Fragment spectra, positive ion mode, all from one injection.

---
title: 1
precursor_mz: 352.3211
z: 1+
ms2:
  - {mz: 67.0546, intensity: 50.7, assignment: "C5H7+"}
  - {mz: 69.0703, intensity: 24.8, assignment: "C5H9+"}
  - {mz: 71.0859, intensity: 9.2, assignment: "C5H11+"}
  - {mz: 79.0546, intensity: 8.9, assignment: "C6H7+"}
  - {mz: 81.0703, intensity: 80.8, assignment: "C6H9+"}
  - {mz: 83.0859, intensity: 22.5, assignment: "C6H11+"}
  - {mz: 93.0703, intensity: 13.5, assignment: "C7H9+"}
  - {mz: 95.0860, intensity: 74.2, assignment: "C7H11+"}
  - {mz: 97.0652, intensity: 5.0, assignment: "C6H9O+"}
  - {mz: 97.1016, intensity: 12.4, assignment: "C7H13+"}
  - {mz: 107.0860, intensity: 11.0, assignment: "C8H11+"}
  - {mz: 109.1016, intensity: 41.5, assignment: "C8H13+"}
  - {mz: 121.1017, intensity: 10.6, assignment: "C9H13+"}
  - {mz: 123.1173, intensity: 20.9, assignment: "C9H15+"}
  - {mz: 133.1017, intensity: 5.2, assignment: "C10H13+"}
  - {mz: 135.1172, intensity: 8.7, assignment: "C10H15+"}
  - {mz: 137.1330, intensity: 9.9, assignment: "C10H17+"}
  - {mz: 149.1330, intensity: 5.7, assignment: "C11H17+"}
  - {mz: 161.1330, intensity: 5.3, assignment: "C12H17+"}
  - {mz: 317.2850, intensity: 14.9, assignment: "C22H37O+ (H2O + NH3 lost)"}
  - {mz: 335.2956, intensity: 100.0, assignment: "C22H39O2+ (NH3 lost)"}
  - {mz: 352.3239, intensity: 19.4, assignment: "C22H42NO2+ precursor"}
Result: Tentatively the lipid FA 22:3 (C22H38O2, [M+NH4]+). Confidence 0.51. tR 65 s. Energy setting: 35.

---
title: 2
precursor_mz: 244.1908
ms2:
  - {mz: 62.0603, intensity: 19.1, assignment: "C2H8NO+"}
  - {mz: 73.0284, intensity: 11.0, assignment: "C3H5O2+"}
  - {mz: 81.0701, intensity: 12.0, assignment: "C6H9+"}
  - {mz: 83.0859, intensity: 12.3, assignment: "C6H11+"}
  - {mz: 94.9297, intensity: 14.4}
  - {mz: 102.0918, intensity: 71.4, assignment: "C5H12NO+"}
  - {mz: 112.8963, intensity: 100.0}
  - {mz: 118.0759, intensity: 13.5}
  - {mz: 123.1173, intensity: 13.8, assignment: "C9H15+"}
  - {mz: 171.1064, intensity: 11.4}
  - {mz: 226.1806, intensity: 48.3, assignment: "C13H24NO2+ (H2O lost)"}
  - {mz: 242.1866, intensity: 10.8}
Result: Tentative composition C13H26NO3+. Confidence 0.70. tR 87 s. Energy setting: 35.

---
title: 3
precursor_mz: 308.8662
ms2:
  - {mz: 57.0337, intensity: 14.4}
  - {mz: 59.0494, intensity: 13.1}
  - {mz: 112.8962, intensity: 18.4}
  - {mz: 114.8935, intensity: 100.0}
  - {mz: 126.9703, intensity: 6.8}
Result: Reads as inorganic or metal-containing ion. Confidence 0.65. tR 149 s. Energy setting: 35.

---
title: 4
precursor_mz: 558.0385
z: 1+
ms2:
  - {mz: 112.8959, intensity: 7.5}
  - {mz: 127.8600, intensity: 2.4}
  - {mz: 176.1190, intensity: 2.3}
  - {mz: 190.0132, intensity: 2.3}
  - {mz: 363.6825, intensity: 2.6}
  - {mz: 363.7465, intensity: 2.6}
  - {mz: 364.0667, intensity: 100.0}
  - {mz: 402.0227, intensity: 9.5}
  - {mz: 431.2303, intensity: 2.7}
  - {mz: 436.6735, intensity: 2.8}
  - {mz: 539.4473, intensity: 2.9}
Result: Unknown. tR 149 s. Energy setting: 35.

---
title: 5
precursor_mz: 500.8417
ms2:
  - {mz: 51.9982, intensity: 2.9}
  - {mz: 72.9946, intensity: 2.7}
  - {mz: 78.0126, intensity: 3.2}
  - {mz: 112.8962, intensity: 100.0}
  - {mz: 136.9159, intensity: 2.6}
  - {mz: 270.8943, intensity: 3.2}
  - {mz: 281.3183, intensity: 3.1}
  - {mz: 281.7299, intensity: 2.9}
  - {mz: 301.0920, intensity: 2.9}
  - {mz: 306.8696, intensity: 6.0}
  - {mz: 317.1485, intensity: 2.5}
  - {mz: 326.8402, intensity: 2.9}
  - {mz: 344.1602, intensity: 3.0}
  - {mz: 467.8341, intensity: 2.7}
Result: Reads as inorganic or metal-containing ion. Confidence 0.65. tR 149 s. Energy setting: 35.

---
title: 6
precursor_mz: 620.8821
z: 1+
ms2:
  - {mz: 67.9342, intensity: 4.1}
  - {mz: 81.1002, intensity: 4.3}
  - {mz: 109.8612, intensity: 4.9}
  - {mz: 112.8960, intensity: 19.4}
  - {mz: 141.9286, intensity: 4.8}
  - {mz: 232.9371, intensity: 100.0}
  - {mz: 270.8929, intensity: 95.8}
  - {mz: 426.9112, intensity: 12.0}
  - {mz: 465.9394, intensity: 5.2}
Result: Reads as inorganic or metal-containing ion. Confidence 0.65. tR 151 s. Energy setting: 35.

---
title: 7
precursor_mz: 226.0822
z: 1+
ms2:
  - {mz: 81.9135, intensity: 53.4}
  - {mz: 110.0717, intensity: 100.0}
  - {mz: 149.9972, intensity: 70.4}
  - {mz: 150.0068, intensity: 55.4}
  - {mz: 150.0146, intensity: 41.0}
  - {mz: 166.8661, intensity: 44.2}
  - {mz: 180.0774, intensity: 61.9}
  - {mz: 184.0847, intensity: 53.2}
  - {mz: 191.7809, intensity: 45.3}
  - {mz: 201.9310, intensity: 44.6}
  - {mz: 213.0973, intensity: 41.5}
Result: Tentative composition C9H12N3O4+. tR 181 s. Energy setting: 35.

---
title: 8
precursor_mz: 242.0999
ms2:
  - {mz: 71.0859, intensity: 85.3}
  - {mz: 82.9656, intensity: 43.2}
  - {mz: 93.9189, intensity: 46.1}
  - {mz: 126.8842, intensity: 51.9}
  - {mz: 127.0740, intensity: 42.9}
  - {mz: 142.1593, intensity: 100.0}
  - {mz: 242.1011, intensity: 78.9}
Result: Composition C9H17NNaO5+; not identified further. Another ion of the same compound would help confirm this. tR 185 s. Energy setting: 35.

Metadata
Source: Vibrio cholerae
Instrument: Thermo Fusion Orbitrap
Study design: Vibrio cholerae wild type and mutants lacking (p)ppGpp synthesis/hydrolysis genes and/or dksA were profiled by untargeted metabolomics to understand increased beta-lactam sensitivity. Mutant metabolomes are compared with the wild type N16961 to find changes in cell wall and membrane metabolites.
Sample: method: hilic pos; strain: N16961 background; genotype: wild type; material: bacterial cells; sample source: Bacterial origin
Dataset: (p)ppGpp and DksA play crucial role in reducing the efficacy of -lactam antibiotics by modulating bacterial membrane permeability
